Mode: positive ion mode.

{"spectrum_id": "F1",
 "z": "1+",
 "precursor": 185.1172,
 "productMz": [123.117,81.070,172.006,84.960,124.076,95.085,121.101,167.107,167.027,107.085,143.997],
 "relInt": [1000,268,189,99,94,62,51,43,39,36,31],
 "ann": ["C9H15+ (loss of CH2O3)","C6H9+","","","","C7H11+ (loss of C3H6O3)","C9H13+ (loss of CH2O2 + H2O)","C10H15O2+ (loss of H2O)","","",""]}
-> Ion C10H17O3+, likely [M+H]+ of C10H16O3; structure open. (p = 0.83). Elutes at 235 s.

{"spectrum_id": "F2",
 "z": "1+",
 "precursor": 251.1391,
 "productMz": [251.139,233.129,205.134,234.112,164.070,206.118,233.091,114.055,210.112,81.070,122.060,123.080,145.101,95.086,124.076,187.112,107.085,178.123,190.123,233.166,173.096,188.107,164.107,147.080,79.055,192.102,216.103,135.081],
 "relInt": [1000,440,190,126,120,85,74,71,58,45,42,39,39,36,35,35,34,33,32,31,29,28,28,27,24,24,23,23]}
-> Composition C13H19N2O3+; not identified further. Elutes at 200 s.

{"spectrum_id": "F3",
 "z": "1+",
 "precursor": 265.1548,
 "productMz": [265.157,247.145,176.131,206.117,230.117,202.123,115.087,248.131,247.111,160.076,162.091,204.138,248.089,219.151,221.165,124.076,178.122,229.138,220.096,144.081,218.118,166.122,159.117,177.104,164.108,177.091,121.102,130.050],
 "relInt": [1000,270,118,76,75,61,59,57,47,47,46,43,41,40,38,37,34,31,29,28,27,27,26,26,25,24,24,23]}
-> Mass differences fit H2O + NH3 to 230.117, CO2 to 221.165. Small ions: 166.122 C10H16NO+, 144.081 C10H10N+, 130.050 C5H8NO3+, 124.076 C7H10NO+, 121.102 C9H13+, 115.087 C5H11N2O+. No confident formula. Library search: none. Elutes at 205 s.

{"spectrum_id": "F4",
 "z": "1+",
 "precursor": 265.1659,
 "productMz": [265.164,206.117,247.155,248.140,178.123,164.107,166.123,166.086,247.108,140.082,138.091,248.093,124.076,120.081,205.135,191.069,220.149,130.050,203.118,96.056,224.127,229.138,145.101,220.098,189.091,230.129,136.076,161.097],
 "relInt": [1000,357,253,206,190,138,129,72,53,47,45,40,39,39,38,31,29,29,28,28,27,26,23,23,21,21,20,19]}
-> Mass differences fit NH3 to 248.140, H2O to 247.155. Small ions: 166.123 C10H16NO+, 166.086 C9H12NO2+, 164.107 C10H14NO+, 145.101 C11H13+, 140.082 C6H10N3O+, 138.091 C8H12NO+, 124.076 C7H10NO+, 120.081 C8H10N+, 96.056 C4H6N3+. No confident formula. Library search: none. Elutes at 202 s.

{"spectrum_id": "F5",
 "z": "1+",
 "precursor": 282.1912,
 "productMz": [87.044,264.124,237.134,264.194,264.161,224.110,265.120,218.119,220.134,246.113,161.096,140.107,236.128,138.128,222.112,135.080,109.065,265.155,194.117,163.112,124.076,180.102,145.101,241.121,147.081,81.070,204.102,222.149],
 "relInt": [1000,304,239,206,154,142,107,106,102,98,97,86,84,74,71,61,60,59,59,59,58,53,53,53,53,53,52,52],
 "ann": ["C4H7O2+","","C10H21O6+ (loss of C2H7N)","","","","","","","","","C8H14NO+","","C9H16N+","","C9H11O+","C7H9O+","","C11H16NO2+ (loss of CH12O4)","C11H15O+","C7H10NO+","C10H14NO2+","C11H13+","","C10H11O+","C6H9+","",""]}
-> Tentative composition C12H28NO6+. This spectrum alone may not be enough to confirm it. (p = 0.63). Elutes at 193 s.

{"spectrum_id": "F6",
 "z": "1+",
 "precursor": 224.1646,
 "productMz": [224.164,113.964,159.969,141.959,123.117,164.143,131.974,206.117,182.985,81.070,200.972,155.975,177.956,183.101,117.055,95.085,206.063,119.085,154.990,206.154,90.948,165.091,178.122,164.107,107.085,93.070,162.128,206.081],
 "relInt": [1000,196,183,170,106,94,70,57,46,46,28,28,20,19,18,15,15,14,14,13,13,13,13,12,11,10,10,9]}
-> Tentative composition C13H22NO2+. This spectrum alone may not be enough to confirm it. Elutes at 208 s.

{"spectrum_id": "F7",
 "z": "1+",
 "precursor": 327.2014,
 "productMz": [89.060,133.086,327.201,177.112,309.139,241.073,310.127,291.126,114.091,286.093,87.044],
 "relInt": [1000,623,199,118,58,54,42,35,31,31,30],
 "ann": ["C4H9O2+","C6H13O3+","C14H31O8+ precursor","C8H17O4+","","","","","","",""]}
-> Tentatively heptaethylene glycol, OCCOCCOCCOCCOCCOCCOCCO or a related isomer (C14H30O8, [M+H]+). (p = 0.68). Elutes at 201 s.
Chance of each structure for C14H30O8 [M+H]+: 0.13 heptaethylene glycol, OCCOCCOCCOCCOCCOCCOCCO | 0.87 none of these

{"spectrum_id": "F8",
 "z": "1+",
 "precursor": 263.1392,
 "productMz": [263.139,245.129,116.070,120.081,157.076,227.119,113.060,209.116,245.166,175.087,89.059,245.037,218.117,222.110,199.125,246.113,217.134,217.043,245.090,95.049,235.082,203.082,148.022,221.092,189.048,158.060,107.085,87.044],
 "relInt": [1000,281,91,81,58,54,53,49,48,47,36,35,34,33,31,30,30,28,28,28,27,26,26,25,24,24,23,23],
 "ann": ["C14H19N2O3+ precursor","C14H17N2O2+ (loss of H2O)","C5H10NO2+","C8H10N+","C10H9N2+","","C6H9O2+","C12H17O3+ (loss of C2H2N2)","","C10H11N2O+ (loss of C4H8O2)","","","C13H16NO2+ (loss of CH3NO)","","","C14H16NO3+ (loss of NH3)","C13H17N2O+ (loss of CH2O2)","","","C6H7O+","","C11H11N2O2+ (loss of C3H8O)","","C11H13N2O3+ (loss of C3H6)","","C10H8NO+","C8H11+","C4H7O2+"]}
-> Tentative composition C14H19N2O3+. (p = 0.86). Elutes at 206 s.

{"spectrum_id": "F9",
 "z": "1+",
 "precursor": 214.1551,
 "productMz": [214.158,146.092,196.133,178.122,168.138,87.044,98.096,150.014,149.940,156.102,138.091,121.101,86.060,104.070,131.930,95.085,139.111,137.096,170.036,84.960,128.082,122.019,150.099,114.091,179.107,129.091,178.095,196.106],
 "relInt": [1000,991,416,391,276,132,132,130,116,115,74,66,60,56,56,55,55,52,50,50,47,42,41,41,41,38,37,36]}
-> Mass differences fit C5H8 to 146.092. Small ions: 168.138 C10H18NO+, 156.102 C8H14NO2+, 146.092 C5H12N3O2+, 139.111 C9H15O+, 138.091 C8H12NO+, 137.096 C9H13O+, 121.101 C9H13+, 104.070 C4H10NO2+, 98.096 C6H12N+, 95.085 C7H11+, 87.044 C4H7O2+, 86.060 C4H8NO+. No confident formula. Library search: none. Elutes at 223 s.

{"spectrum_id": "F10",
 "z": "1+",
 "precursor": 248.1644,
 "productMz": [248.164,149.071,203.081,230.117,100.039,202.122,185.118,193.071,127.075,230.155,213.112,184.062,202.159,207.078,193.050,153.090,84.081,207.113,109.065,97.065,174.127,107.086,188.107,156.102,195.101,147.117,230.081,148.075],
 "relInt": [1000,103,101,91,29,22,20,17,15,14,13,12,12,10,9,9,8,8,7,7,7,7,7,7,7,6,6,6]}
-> Tentative composition C15H22NO2+. Elutes at 214 s.

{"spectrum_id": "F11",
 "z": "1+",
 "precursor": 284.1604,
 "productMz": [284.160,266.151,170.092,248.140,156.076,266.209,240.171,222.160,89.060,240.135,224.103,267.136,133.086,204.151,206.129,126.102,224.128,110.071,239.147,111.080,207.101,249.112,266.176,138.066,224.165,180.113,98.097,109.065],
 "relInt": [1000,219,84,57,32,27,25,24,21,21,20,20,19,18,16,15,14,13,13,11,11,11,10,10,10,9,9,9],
 "ann": ["C13H22N3O4+ precursor","C13H20N3O3+ (loss of H2O)","C7H12N3O2+","","C6H10N3O2+","","C12H22N3O2+ (loss of CO2)","C12H20N3O+ (loss of CH2O3)","C4H9O2+","C11H18N3O3+ (loss of C2H4O)","C10H14N3O3+ (loss of C3H8O)","","C6H13O3+","","C11H16N3O+ (loss of C2H6O3)","C6H12N3+","C12H18NO3+ (loss of CH4N2O)","C5H8N3+","","C7H11O+","C12H15O3+ (loss of CH7N3O)","","","C6H8N3O+","","C9H14N3O+","C6H12N+","C7H9O+"]}
-> Tentative composition C13H22N3O4+. (p = 0.85). Elutes at 214 s.

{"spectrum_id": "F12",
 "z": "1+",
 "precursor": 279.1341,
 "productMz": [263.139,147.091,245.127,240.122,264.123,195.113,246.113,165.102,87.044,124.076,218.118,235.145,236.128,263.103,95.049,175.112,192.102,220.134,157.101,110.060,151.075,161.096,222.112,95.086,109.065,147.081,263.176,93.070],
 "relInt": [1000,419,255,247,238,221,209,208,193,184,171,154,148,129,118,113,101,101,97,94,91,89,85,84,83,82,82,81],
 "ann": ["","C9H11N2+","","C12H18NO4+ (loss of C2HN)","","C10H15N2O2+ (loss of C4H4O2)","","C9H13N2O+","C4H7O2+","C7H10NO+","C13H16NO2+ (loss of CH3NO2)","C13H19N2O2+ (loss of CO2)","C13H18NO3+ (loss of HNCO)","C13H15N2O4+ (loss of CH4)","C6H7O+","C12H15O+","C11H14NO2+ (loss of C3H5NO2)","C13H18NO2+ (loss of CHNO2)","C12H13+","C6H8NO+","C9H11O2+","C11H13O+","C12H16NO3+ (loss of C2H3NO)","C7H11+","C7H9O+","C10H11O+","","C7H9+"]}
-> Composition C14H19N2O4+; not identified further. A better scan would help confirm this. (p = 0.94). Elutes at 178 s.

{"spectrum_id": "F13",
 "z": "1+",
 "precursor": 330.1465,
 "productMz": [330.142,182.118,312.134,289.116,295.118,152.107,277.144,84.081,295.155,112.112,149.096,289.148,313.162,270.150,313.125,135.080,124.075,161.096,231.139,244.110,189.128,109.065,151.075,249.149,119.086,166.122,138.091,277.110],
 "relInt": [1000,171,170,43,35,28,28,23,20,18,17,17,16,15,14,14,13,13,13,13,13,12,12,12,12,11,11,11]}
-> Small ions: 166.122 C10H16NO+, 152.107 C9H14NO+, 151.075 C9H11O2+, 149.096 C10H13O+, 138.091 C8H12NO+, 135.080 C9H11O+, 124.075 C7H10NO+, 119.086 C9H11+, 112.112 C7H14N+, 109.065 C7H9O+, 84.081 C5H10N+. No confident formula. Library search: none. Elutes at 238 s.

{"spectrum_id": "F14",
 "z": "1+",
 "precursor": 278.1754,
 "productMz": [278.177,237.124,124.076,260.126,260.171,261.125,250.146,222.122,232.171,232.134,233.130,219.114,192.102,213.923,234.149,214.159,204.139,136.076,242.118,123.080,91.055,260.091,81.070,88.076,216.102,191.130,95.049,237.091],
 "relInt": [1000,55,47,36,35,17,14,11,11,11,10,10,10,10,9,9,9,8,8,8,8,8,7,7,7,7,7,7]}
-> Mass differences fit CH2O2 to 232.171, C2H6O to 232.134, CH2O2 + H2O to 214.159. Small ions: 136.076 C8H10NO+, 124.076 C7H10NO+, 123.080 C8H11O+, 95.049 C6H7O+. No confident formula. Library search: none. Elutes at 191 s.

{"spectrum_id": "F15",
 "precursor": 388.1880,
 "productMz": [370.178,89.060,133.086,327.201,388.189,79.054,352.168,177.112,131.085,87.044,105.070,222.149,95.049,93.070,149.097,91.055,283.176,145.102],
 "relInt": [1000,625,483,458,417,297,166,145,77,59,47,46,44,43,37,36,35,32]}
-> Mass differences fit H2O to 370.178, 2 H2O to 352.168. Ranked ion formulas (unconfirmed): C18H31NO6P+ (81% of fragment height). If right, neutral C18H30NO6P, [M+H]+. If C18H31NO6P+: assigned ions: 370.178 C18H29NO5P+, 352.168 C18H27NO4P+, 222.149 C13H20NO2+, 133.086 C6H13O3+, 131.085 C10H11+, 105.070 C8H9+, 95.049 C6H7O+, 93.070 C7H9+, 89.060 C4H9O2+, 87.044 C4H7O2+, 79.054 C6H7+. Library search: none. Elutes at 199 s.

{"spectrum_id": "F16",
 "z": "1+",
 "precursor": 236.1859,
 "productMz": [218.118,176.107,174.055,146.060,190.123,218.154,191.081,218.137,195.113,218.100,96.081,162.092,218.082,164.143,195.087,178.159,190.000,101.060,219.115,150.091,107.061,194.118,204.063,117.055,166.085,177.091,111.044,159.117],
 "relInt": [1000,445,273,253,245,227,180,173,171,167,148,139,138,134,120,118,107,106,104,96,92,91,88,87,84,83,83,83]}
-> Small ions: 107.061 C6H7N2+. No confident formula. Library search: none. Elutes at 191 s.

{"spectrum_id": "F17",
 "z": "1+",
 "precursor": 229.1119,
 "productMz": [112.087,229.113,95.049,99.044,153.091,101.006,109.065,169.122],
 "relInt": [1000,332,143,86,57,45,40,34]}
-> Small ions: 153.091 C9H13O2+, 112.087 C5H10N3+, 95.049 C6H7O+. Ranked ion formulas (unconfirmed): C9H17N4OS+ (67% of fragment height). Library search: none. Elutes at 198 s.

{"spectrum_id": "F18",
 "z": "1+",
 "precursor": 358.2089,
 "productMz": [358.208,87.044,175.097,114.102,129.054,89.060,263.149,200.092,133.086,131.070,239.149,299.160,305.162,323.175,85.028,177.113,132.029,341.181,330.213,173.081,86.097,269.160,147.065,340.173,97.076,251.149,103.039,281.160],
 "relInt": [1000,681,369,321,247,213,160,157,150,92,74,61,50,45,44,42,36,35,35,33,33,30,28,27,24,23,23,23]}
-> Ranked ion formulas (unconfirmed): C15H28N5O5+ (86% of fragment height). If right, neutral C15H27N5O5, [M+H]+. If C15H28N5O5+: fragment formulas: 341.181 C15H25N4O5+, 330.213 C14H28N5O4+, 299.160 C14H23N2O5+, 269.160 C12H21N4O3+, 263.149 C13H19N4O2+, 200.092 C9H14NO4+, 175.097 C8H15O4+, 173.081 C8H13O4+, 147.065 C6H11O4+, 133.086 C6H13O3+, 132.029 C4H6NO4+, 131.070 C6H11O3+, 129.054 C6H9O3+, 114.102 C5H12N3+, 89.060 C4H9O2+, 87.044 C4H7O2+, 86.097 C5H12N+, 85.028 C4H5O2+. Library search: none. Elutes at 186 s.

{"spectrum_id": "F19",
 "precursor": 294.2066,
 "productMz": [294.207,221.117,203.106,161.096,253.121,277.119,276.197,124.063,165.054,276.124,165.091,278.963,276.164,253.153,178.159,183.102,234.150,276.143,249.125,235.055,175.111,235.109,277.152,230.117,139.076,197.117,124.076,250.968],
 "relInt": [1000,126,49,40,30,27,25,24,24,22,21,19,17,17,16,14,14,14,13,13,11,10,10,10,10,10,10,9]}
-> Ion C17H28NO3+, likely [M+H]+ of C17H27NO3; structure open. Elutes at 184 s.

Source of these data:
Source given for the study: environmental samples
Acquired on: Q Exactive
Preparation in this study: PPL solid-phase extraction of seawater DOM acidified to different pH; non-targeted LC-MS/MS on Q Exactive.
Sample metadata: treatment: sample pH 6 before extraction; setting: coastal pier, seawater; extract: PPL solid-phase extraction at pH 6; material: seawater dissolved organic matter
Title: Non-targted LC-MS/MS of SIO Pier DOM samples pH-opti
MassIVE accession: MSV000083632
